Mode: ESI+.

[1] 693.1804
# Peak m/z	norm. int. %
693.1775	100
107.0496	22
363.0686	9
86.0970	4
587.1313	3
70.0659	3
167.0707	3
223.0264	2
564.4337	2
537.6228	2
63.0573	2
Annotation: By mass alone: 107.0496 C7H7O+, 86.0970 C5H12N+, 70.0659 C4H8N+. Often a marker: 86.0970 (leucine or isoleucine immonium); isomers are possible. Eluted at 11.0 min.

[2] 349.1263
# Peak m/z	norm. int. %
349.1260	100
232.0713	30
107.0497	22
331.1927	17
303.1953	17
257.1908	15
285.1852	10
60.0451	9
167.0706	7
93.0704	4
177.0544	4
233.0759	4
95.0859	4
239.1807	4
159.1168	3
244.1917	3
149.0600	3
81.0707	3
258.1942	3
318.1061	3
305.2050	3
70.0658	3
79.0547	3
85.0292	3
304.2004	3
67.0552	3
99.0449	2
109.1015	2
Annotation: Composition C16H22NaO7+; not identified further. A better scan would help confirm this. Eluted at 11.1 min.

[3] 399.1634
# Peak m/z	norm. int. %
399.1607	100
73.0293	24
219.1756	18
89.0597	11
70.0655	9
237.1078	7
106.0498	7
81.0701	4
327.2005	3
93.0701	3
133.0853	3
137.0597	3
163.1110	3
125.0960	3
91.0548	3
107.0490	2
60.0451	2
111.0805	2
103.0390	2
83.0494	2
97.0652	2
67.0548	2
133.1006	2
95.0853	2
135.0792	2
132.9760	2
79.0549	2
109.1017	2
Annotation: By mass alone: 109.1017 C8H13+, 97.0652 C6H9O+, 93.0701 C7H9+, 91.0548 C7H7+, 89.0597 C4H9O2+, 83.0494 C5H7O+, 81.0701 C6H9+, 79.0549 C6H7+, 73.0293 C3H5O2+, 70.0655 C4H8N+, 67.0548 C5H7+, 60.0451 C2H6NO+. Often a marker: 89.0597 (polyethylene glycol unit), 70.0655 (proline immonium); isomers are possible. Eluted at 11.1 min.

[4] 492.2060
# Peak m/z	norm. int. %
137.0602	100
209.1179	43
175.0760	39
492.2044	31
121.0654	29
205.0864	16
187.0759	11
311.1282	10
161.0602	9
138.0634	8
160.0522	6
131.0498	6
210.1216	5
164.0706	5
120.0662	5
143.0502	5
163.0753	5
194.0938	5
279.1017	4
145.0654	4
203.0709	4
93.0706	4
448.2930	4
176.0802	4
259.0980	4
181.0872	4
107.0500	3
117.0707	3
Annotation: By mass alone: 121.0654 C8H9O+, 120.0662 C4H10NO3+. Eluted at 11.1 min.

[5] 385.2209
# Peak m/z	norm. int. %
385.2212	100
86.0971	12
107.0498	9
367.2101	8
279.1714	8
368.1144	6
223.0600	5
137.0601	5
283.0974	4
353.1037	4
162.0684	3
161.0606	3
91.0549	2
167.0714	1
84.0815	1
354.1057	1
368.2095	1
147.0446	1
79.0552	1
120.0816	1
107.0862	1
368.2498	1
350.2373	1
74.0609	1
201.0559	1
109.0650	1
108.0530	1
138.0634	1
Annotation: By mass alone: 167.0714 C9H11O3+, 120.0816 C8H10N+, 109.0650 C7H9O+, 107.0862 C8H11+, 107.0498 C7H7O+, 91.0549 C7H7+, 86.0971 C5H12N+, 84.0815 C5H10N+, 74.0609 C3H8NO+. Often a marker: 91.0549 (benzyl or tropylium), 86.0971 (leucine or isoleucine immonium); isomers are possible. Eluted at 11.1 min.

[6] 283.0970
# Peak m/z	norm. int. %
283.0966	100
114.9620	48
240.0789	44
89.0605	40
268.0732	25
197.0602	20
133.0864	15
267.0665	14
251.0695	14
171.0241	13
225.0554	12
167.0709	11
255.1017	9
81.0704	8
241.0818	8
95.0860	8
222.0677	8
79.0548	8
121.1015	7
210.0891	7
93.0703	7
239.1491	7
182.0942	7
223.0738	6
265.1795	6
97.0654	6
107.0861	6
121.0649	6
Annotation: Ion formula probably C17H15O4+. Eluted at 11.1 min.

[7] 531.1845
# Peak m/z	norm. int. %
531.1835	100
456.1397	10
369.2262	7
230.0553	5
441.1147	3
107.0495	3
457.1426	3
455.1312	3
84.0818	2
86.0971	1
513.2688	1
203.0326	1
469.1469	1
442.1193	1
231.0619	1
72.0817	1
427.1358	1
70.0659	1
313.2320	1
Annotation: By mass alone: 107.0495 C7H7O+, 86.0971 C5H12N+, 70.0659 C4H8N+. Eluted at 11.1 min.

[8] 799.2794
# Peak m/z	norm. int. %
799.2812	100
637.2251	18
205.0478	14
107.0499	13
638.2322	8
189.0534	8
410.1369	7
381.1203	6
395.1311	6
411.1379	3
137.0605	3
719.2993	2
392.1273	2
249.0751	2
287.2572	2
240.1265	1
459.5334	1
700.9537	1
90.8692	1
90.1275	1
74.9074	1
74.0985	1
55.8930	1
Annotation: By mass alone: 137.0605 C8H9O2+, 107.0499 C7H7O+. Eluted at 11.1 min.

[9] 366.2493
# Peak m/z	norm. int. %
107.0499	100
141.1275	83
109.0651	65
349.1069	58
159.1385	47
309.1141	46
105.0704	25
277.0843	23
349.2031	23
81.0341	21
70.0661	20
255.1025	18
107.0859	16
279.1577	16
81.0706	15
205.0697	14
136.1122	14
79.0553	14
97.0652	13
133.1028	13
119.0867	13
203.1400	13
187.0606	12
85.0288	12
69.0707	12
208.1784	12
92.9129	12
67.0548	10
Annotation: By mass alone: 159.1385 C9H19O2+, 109.0651 C7H9O+, 107.0859 C8H11+, 107.0499 C7H7O+, 105.0704 C8H9+, 97.0652 C6H9O+, 85.0288 C4H5O2+, 81.0706 C6H9+, 81.0341 C5H5O+, 69.0707 C5H9+, 67.0548 C5H7+. Eluted at 11.1 min.

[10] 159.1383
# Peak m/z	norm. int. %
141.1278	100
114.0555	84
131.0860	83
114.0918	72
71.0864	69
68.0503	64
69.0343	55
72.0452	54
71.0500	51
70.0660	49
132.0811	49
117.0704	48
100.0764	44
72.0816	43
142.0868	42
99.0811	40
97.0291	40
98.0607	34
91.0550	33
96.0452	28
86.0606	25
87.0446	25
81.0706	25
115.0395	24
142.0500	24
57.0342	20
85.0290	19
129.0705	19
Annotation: Mass differences fit H2O to 141.1278. By mass alone: 141.1278 C9H17O+, 114.0918 C6H12NO+, 100.0764 C5H10NO+, 99.0811 C6H11O+, 87.0446 C4H7O2+, 86.0606 C4H8NO+, 71.0864 C5H11+, 57.0342 C3H5O+. Eluted at 11.1 min.

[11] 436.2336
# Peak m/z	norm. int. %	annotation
175.0759	100	C11H11O2+
193.0866	79	C11H13O3+
355.1554	50	C21H23O5+
167.0707	32	C9H11O3+
356.1578	14
373.1635	13
176.0793	12
194.0899	11
147.0809	9	C10H11O+
105.0701	8	C8H9+
149.0237	8	C8H5O3+
133.0655	7	C9H9O+
86.0973	4
161.0601	4
201.0920	3
107.0496	3
436.2362	3	C23H34NO7+ (precursor)
374.1663	3
119.0864	2
181.0863	2
184.9737	2
135.1160	2
137.0601	2
Annotation: Likely formula C23H30O7 ([M+NH4]+, ion C23H34NO7+). Eluted at 11.1 min.

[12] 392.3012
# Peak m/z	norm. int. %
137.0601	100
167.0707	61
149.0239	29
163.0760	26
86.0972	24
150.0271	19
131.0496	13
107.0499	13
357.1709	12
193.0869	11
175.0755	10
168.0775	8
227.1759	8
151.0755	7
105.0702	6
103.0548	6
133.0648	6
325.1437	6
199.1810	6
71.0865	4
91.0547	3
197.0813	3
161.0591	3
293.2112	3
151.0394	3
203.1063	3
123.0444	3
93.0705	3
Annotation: Candidate ion formulas, none certain: C20H42NO6+, score 0.77. Under C20H42NO6+: main product ions: 193.0869 C11H13O3+, 175.0755 C11H11O2+, 167.0707 C9H11O3+, 163.0760 C10H11O2+, 151.0755 C9H11O2+, 137.0601 C8H9O2+, 133.0648 C9H9O+, 131.0496 C9H7O+, 107.0499 C7H7O+, 105.0702 C8H9+, 103.0548 C8H7+, 71.0865 C5H11+. Eluted at 11.1 min.

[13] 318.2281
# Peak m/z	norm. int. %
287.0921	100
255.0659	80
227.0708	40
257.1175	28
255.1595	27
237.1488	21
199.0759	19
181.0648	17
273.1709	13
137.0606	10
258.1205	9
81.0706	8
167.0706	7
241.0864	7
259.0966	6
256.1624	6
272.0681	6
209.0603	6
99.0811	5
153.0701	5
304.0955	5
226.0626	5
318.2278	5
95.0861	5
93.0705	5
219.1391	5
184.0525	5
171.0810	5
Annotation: Composition C16H32NO5+; not identified further. A better scan would help confirm this. Some main peaks are unassigned, so the spectrum may be mixed. Eluted at 11.0 min.

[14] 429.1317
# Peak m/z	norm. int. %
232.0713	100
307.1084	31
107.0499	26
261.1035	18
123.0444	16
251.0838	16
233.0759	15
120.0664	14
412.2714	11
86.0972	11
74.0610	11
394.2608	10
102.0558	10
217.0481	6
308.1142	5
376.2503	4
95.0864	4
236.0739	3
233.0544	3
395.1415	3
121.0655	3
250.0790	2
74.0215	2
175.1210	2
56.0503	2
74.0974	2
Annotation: By mass alone: 123.0444 C7H7O2+, 120.0664 C4H10NO3+, 107.0499 C7H7O+, 102.0558 C4H8NO2+, 86.0972 C5H12N+. Eluted at 11.1 min.

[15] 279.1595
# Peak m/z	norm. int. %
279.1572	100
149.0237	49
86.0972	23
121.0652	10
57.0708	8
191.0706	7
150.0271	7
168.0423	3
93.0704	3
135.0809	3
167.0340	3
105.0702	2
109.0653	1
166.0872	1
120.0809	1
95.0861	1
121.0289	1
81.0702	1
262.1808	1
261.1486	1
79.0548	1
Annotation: By mass alone: 149.0237 C8H5O3+, 135.0809 C9H11O+, 121.0652 C8H9O+, 93.0704 C7H9+, 86.0972 C5H12N+. Often a marker: 149.0237 (phthalate), 86.0972 (leucine or isoleucine immonium); isomers are possible. Eluted at 11.1 min.

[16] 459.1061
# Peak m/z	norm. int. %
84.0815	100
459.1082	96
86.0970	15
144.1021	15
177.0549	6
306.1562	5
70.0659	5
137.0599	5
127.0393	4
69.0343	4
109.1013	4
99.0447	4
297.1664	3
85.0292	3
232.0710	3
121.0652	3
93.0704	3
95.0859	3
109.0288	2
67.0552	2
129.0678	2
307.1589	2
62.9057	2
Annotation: By mass alone: 86.0970 C5H12N+, 84.0815 C5H10N+, 70.0659 C4H8N+. Often a marker: 86.0970 (leucine or isoleucine immonium), 84.0815 (lysine or pipecolate immonium); isomers are possible. Eluted at 11.1 min.

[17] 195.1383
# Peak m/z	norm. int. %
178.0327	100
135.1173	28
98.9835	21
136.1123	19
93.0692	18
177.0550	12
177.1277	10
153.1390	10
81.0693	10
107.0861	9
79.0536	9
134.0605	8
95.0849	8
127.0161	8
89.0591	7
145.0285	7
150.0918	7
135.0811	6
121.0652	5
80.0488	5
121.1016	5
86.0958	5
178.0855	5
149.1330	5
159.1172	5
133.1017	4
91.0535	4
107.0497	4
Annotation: Composition C12H19O2+; not identified further. This ion alone may not settle the call. Some main peaks are unassigned, so the spectrum may be mixed. Eluted at 11.0 min.

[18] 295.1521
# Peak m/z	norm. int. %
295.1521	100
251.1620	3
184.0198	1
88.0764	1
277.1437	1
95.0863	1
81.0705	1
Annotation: Composition C14H24NaO5+; not identified further. This ion alone may not settle the call. Eluted at 11.0 min.

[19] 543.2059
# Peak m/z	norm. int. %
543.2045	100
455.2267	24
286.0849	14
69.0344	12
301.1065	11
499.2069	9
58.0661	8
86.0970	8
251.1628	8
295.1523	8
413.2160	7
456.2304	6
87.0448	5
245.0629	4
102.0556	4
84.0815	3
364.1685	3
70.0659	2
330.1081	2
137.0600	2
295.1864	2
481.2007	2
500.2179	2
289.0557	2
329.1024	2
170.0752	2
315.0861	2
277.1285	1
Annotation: By mass alone: 102.0556 C4H8NO2+, 87.0448 C4H7O2+, 86.0970 C5H12N+, 84.0815 C5H10N+, 70.0659 C4H8N+, 69.0344 C4H5O+. Often a marker: 86.0970 (leucine or isoleucine immonium); isomers are possible. Eluted at 11.1 min.

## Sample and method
Species: Cyrtopodium glutiniferum
MS platform: Q Exactive Plus
Study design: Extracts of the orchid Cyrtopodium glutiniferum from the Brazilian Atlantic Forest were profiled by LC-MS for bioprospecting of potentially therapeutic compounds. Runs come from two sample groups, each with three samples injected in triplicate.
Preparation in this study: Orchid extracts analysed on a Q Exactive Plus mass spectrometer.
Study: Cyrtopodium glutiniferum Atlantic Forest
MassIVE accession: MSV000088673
